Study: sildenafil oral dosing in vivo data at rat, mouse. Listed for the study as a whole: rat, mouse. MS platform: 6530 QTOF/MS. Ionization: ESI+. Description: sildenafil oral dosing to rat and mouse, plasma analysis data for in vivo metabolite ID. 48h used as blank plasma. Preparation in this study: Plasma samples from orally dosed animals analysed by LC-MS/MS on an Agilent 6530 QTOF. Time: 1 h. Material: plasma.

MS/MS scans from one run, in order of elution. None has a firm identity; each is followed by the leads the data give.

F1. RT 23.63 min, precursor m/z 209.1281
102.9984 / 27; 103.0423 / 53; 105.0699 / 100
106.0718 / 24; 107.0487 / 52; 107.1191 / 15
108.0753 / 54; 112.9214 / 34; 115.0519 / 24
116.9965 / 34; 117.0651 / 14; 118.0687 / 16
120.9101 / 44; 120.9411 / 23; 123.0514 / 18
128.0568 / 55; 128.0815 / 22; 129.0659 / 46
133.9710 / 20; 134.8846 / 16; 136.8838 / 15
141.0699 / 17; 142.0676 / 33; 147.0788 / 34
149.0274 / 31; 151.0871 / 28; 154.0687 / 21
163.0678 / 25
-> Ion formula probably C11H17N2O2+. Some main peaks are unassigned, so the spectrum may be mixed.

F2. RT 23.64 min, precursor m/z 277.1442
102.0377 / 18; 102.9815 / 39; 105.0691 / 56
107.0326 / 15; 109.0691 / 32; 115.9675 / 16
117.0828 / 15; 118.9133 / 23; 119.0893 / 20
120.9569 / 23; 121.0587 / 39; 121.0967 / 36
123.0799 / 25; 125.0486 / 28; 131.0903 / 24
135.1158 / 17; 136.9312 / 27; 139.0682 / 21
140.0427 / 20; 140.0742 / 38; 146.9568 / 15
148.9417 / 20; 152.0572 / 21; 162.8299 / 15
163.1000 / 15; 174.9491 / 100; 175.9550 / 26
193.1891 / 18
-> No formula scored well. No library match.

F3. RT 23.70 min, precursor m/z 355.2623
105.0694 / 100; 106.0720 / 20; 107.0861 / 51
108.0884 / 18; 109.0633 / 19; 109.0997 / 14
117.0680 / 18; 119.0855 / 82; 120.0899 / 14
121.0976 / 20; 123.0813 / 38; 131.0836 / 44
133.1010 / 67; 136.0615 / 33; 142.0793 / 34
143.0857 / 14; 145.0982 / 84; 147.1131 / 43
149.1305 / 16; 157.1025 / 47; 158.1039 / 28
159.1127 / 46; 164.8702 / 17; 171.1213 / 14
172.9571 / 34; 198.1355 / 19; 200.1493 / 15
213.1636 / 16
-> Ion formula probably C24H35O2+. Some main peaks are unassigned, so the spectrum may be mixed.

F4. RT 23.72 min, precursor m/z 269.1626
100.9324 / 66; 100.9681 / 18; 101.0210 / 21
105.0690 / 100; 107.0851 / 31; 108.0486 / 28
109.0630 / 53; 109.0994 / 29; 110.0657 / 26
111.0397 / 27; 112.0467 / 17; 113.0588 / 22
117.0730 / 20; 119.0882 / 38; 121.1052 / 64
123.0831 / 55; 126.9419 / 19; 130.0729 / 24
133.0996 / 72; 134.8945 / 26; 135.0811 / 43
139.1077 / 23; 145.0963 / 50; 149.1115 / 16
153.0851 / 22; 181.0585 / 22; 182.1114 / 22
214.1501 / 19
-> By mass alone: 135.0811 C9H11O+, 107.0851 C8H11+. No formula scored well. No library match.

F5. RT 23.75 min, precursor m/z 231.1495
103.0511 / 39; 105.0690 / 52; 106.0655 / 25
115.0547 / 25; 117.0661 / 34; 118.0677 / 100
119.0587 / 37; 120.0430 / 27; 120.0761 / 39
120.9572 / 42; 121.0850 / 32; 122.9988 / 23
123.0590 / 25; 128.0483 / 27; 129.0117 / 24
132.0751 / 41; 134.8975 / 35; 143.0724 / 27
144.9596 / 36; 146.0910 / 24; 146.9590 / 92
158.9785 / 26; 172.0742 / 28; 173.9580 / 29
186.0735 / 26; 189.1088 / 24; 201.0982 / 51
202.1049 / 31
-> By mass alone: 115.0547 C9H7+, 106.0655 C7H8N+. No formula scored well. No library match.

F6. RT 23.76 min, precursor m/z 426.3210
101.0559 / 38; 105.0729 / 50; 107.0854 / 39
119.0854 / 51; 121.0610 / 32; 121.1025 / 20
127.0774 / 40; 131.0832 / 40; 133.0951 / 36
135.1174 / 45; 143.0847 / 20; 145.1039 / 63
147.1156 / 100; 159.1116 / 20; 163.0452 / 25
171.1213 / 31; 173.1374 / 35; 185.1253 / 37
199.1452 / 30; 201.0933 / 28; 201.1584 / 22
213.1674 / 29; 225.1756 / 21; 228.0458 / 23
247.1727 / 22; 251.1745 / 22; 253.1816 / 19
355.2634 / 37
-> Ion formula C24H44NO5+; adduct and structure open. Some main peaks are unassigned, so the spectrum may be mixed.

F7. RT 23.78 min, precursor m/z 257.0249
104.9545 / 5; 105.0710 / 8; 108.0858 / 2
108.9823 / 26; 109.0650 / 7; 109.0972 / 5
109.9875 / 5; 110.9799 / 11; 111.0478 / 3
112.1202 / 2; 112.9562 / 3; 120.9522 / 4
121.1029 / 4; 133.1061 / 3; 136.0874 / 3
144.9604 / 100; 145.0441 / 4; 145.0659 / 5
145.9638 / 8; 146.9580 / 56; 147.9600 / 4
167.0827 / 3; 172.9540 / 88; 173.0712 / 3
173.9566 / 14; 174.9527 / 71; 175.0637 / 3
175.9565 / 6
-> Likely inorganic or metal-containing ion.

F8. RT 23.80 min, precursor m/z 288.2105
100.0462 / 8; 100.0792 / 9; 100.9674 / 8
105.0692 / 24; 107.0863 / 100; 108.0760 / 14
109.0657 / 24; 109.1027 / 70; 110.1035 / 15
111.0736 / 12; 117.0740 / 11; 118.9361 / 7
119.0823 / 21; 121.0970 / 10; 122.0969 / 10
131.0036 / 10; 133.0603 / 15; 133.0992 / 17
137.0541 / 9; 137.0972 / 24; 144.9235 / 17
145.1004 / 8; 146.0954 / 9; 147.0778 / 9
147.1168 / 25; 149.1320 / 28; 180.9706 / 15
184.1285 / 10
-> No formula scored well. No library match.

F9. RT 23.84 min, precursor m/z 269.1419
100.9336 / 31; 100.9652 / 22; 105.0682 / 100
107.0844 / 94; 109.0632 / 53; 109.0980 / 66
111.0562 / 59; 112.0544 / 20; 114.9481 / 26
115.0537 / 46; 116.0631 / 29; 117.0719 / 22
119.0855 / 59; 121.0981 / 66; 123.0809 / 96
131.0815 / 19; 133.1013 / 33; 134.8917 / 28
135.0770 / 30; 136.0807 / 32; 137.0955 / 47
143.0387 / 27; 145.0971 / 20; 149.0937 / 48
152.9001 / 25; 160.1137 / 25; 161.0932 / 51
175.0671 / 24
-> By mass alone: 133.1013 C10H13+, 119.0855 C9H11+, 111.0562 C5H7N2O+. No formula scored well. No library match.

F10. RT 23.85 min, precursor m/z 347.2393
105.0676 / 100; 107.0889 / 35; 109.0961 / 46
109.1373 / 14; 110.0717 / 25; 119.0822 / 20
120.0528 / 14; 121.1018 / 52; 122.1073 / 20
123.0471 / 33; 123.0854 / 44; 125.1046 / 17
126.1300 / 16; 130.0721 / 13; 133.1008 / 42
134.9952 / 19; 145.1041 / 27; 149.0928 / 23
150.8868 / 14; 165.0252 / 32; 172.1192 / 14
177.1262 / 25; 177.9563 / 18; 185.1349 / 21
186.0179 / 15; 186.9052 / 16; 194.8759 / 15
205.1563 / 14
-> By mass alone: 172.1192 C6H14N5O+, 133.1008 C10H13+, 121.1018 C9H13+. No formula scored well. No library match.

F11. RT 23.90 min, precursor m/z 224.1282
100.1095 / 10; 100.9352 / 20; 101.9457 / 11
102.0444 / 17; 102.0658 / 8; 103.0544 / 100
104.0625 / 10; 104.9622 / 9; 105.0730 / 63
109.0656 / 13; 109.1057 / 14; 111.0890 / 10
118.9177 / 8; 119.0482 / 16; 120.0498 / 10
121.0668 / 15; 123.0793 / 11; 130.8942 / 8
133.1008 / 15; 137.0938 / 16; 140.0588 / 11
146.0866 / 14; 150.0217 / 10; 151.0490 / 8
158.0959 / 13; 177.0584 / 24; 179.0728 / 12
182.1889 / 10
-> Ion formula C12H18NO3+; adduct and structure open. Some main peaks are unassigned, so the spectrum may be mixed.

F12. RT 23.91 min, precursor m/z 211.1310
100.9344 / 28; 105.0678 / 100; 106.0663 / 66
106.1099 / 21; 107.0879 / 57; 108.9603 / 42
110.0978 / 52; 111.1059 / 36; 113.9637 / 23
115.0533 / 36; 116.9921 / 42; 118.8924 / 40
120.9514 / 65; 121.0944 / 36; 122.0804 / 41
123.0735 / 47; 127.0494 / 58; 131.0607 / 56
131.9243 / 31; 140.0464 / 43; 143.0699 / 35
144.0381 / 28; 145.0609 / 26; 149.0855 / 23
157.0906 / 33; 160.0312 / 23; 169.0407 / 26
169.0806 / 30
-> The ion at 106.0663 would be the monomer if this is a proton-bound dimer. No formula scored well. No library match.

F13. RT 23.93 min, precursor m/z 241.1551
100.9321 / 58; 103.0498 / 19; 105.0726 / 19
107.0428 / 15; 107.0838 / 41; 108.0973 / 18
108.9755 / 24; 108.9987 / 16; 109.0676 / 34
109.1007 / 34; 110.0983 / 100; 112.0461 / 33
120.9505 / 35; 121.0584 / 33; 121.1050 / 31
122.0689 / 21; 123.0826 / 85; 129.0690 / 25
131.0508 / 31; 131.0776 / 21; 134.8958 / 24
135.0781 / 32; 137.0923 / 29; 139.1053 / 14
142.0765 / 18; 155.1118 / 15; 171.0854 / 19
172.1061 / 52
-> Ion formula probably C12H21N2O3+. Some main peaks are unassigned, so the spectrum may be mixed.

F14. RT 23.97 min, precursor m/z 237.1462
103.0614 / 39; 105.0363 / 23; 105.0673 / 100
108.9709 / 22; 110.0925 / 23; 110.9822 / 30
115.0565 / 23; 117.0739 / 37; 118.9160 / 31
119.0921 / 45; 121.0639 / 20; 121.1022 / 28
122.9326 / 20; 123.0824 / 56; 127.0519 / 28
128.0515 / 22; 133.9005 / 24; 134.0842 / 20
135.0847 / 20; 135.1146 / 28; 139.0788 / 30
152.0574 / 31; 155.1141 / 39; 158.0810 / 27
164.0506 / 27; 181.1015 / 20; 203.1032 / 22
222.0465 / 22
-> Ion formula probably C12H22NaO3+. The call may need more than this one scan. Some main peaks are unassigned, so the spectrum may be mixed.

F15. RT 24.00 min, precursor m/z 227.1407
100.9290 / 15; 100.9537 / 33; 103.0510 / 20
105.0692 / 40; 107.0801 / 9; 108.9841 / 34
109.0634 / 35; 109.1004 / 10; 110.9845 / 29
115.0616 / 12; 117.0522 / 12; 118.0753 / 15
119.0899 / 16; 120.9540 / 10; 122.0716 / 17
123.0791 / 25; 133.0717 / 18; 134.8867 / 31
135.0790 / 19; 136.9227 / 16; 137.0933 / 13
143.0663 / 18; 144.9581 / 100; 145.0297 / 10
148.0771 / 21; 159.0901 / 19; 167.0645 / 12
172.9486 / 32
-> By mass alone: 105.0692 C8H9+. No formula scored well. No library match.

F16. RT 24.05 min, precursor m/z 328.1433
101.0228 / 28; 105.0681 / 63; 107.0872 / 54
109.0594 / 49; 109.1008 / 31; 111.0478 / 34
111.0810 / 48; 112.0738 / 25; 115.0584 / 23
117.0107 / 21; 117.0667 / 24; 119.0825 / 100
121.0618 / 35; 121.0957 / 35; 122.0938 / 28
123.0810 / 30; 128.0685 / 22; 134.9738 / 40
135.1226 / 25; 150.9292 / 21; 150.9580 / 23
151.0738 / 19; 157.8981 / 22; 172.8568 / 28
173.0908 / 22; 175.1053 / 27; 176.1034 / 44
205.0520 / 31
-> By mass alone: 111.0810 C7H11O+, 109.1008 C8H13+, 101.0228 C4H5O3+. No formula scored well. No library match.

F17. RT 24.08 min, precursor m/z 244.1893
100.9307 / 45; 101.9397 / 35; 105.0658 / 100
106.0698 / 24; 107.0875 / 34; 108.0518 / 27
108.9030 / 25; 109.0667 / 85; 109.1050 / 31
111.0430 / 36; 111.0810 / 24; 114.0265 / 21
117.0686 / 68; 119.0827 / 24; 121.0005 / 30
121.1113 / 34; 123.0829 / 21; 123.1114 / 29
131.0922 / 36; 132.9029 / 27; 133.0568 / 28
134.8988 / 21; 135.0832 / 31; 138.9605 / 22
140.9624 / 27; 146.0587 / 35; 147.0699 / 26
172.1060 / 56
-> No formula scored well. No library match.

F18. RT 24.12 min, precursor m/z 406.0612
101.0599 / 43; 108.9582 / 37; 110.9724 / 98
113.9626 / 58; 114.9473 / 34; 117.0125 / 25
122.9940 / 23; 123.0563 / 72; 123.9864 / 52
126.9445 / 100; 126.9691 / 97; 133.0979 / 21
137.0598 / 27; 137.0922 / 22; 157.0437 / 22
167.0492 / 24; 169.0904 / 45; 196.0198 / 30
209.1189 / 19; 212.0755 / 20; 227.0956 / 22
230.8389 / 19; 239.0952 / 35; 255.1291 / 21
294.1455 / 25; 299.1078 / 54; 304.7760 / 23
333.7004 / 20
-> By mass alone: 101.0599 C5H9O2+. No formula scored well. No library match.

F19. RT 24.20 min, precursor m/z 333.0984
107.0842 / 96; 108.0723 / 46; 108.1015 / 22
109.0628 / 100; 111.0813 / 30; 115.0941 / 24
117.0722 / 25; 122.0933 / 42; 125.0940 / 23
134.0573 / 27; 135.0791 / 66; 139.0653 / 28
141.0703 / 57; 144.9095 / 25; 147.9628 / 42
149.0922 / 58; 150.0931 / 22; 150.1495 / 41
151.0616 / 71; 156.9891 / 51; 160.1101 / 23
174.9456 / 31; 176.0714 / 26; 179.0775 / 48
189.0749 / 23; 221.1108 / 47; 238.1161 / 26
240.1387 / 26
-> By mass alone: 141.0703 C11H9+, 111.0813 C7H11O+. No formula scored well. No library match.
